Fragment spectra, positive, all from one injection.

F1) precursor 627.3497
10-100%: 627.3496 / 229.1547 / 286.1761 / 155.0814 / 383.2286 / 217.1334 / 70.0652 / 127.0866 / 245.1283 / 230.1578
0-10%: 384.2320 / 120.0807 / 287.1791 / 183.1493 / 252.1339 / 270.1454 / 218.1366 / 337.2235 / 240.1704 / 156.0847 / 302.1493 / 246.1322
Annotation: [M+H]+ of C32H46N6O7; probably Isoleucine, L-prolyl-phenylalanyl-prolylglycyl-prolyl-, CCC(C)C(NC(=O)C1CCCN1C(=O)CNC(=O)C1CCCN1C(=O)C(Cc1ccccc1)NC(=O)C1CCCN1)C(=O)O or a near isomer. Likely class: Polypeptides. RT = 311 s.
Annotated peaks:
70.0652 = C4H8N+
127.0866 = C6H11N2O+
155.0814 = C7H11N2O2+
217.1334 = C13H17N2O+
245.1283 = C14H17N2O2+
252.1339 = C12H18N3O3+
270.1454 = C12H20N3O4+
286.1761 = C13H24N3O4+
383.2286 = C18H31N4O5+
627.3496 = C32H47N6O7+ (precursor)
Structure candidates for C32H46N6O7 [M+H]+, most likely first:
Isoleucine, L-prolyl-phenylalanyl-prolylglycyl-prolyl-, CCC(C)C(NC(=O)C1CCCN1C(=O)CNC(=O)C1CCCN1C(=O)C(Cc1ccccc1)NC(=O)C1CCCN1)C(=O)O, p=71%
CC(C)CC(NC(=O)C1CCCN1C(=O)CNC(=O)C1CCCN1C(=O)C(Cc1ccccc1)NC(=O)C1CCCN1)C(=O)O (in silico), p=3%
none of these, p=26%

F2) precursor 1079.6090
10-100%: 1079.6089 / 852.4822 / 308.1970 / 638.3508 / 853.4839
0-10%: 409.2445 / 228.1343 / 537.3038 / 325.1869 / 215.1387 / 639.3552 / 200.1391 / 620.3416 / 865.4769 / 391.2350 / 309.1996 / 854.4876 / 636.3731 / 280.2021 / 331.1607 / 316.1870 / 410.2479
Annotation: Tentatively CCC(C)C(NC(=O)C(N)CC(N)=O)C(=O)N1CCCC1C(=O)N1CCCC1C(=O)NC(CC(C)C)C(=O)NC(C(=O)NC(CCC(N)=O)C(=O)NC(C(=O)N1CCCC1C(=O)NC(C(=O)O)C(C)C)C(C)O)C(C)O or a related isomer (C49H82N12O15, [M+H]+). Likely class: Polypeptides. RT = 312 s.
Annotated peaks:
200.1391 = C9H18N3O2+
215.1387 = C10H19N2O3+
228.1343 = C10H18N3O3+
280.2021 = C15H26N3O2+
308.1970 = C16H26N3O3+
1079.6089 = C49H83N12O15+ (precursor)
Structure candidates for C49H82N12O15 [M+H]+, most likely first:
CCC(C)C(NC(=O)C(N)CC(N)=O)C(=O)N1CCCC1C(=O)N1CCCC1C(=O)NC(CC(C)C)C(=O)NC(C(=O)NC(CCC(N)=O)C(=O)NC(C(=O)N1CCCC1C(=O)NC(C(=O)O)C(C)C)C(C)O)C(C)O, p=23%
none of these, p=77%

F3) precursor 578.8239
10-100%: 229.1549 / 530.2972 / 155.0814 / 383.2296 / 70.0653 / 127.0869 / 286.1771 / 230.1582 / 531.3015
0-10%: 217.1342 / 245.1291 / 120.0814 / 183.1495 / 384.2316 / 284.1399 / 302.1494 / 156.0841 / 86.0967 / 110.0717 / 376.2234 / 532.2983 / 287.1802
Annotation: By mass alone: 127.0869 C6H11N2O+, 70.0653 C4H8N+. Often a marker: 70.0653 (proline immonium); isomers are possible. RT = 311 s

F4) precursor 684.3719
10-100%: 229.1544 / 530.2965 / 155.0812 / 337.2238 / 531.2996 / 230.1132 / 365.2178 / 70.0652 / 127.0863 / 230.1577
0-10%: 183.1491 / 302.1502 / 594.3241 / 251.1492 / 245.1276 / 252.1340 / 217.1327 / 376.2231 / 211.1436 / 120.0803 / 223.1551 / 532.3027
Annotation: Likely formula C34H49N7O8 ([M+H]+, ion C34H50N7O8+). RT = 323 s.
Annotated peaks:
70.0652 = C4H8N+
127.0863 = C6H11N2O+
155.0812 = C7H11N2O2+
211.1436 = C11H19N2O2+
217.1327 = C13H17N2O+
230.1132 = C9H16N3O4+
245.1276 = C14H17N2O2+
252.1340 = C12H18N3O3+
302.1502 = C16H20N3O3+
530.2965 = C27H40N5O6+
594.3241 = C27H44N7O8+ (loss of C7H6)

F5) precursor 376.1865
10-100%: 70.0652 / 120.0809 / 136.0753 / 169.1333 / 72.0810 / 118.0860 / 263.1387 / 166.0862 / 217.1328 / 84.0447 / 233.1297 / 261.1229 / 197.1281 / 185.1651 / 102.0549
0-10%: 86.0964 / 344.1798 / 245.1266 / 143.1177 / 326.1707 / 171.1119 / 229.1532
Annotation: Likely formula C19H25N3O5 ([M+H]+, ion C19H26N3O5+). RT = 313 s.
Annotated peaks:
70.0652 = C4H8N+
72.0810 = C4H10N+
84.0447 = C4H6NO+
86.0964 = C5H12N+
102.0549 = C4H8NO2+
118.0860 = C5H12NO2+
136.0753 = C8H10NO+
143.1177 = C7H15N2O+
166.0862 = C9H12NO2+
169.1333 = C9H17N2O+
171.1119 = C8H15N2O2+
185.1651 = C10H21N2O+
197.1281 = C10H17N2O2+
217.1328 = C13H17N2O+
233.1297 = C13H17N2O2+
261.1229 = C14H17N2O3+
263.1387 = C14H19N2O3+
326.1707 = C15H24N3O5+ (loss of C4H2)

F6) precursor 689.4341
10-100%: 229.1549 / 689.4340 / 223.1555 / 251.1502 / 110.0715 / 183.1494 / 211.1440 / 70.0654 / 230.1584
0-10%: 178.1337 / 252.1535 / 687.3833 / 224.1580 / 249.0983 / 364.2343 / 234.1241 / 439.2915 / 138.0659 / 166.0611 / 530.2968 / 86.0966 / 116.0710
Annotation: Tentatively CC(C)CC(NC(=O)C1CCCN1C(=O)C(CC(C)C)NC(=O)C1CCCN1C(=O)C(CC(C)C)NC(=O)C(N)Cc1cnc[nH]1)C(=O)O or a related isomer (C34H56N8O7, [M+H]+). RT = 316 s.
Annotated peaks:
70.0654 = C4H8N+
110.0715 = C5H8N3+
138.0659 = C6H8N3O+
178.1337 = C10H16N3+
211.1440 = C11H19N2O2+
223.1555 = C11H19N4O+
234.1241 = C12H16N3O2+
249.0983 = C11H13N4O3+
689.4340 = C34H57N8O7+ (precursor)
Structure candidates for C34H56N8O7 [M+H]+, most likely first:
CC(C)CC(NC(=O)C1CCCN1C(=O)C(CC(C)C)NC(=O)C1CCCN1C(=O)C(CC(C)C)NC(=O)C(N)Cc1cnc[nH]1)C(=O)O, p=31%
CC(C)CC(N)C(=O)NC(Cc1cnc[nH]1)C(=O)NC(CC(C)C)C(=O)N1CCCC1C(=O)NC(CC(C)C)C(=O)N1CCCC1C(=O)O, p=4%
none of these, p=65%

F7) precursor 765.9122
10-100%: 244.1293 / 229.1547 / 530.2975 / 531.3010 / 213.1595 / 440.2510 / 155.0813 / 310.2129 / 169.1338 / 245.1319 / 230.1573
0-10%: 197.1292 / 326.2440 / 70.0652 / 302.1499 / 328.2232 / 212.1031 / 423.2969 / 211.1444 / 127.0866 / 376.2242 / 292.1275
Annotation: By mass alone: 169.1338 C9H17N2O+, 70.0652 C4H8N+. RT = 319 s

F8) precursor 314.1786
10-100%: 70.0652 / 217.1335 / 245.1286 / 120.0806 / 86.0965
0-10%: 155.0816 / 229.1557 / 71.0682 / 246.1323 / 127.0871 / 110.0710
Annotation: By mass alone: 86.0965 C5H12N+, 70.0652 C4H8N+. Often a marker: 70.0652 (proline immonium); isomers are possible. Candidate ion formulas, none certain: C16H28NO3S+, score 0.34. RT = 312 s

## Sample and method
Acquired on: impact II
Material: LB culture medium
Extract: ethyl acetate (100%)
Run type: medium control
Medium: LB
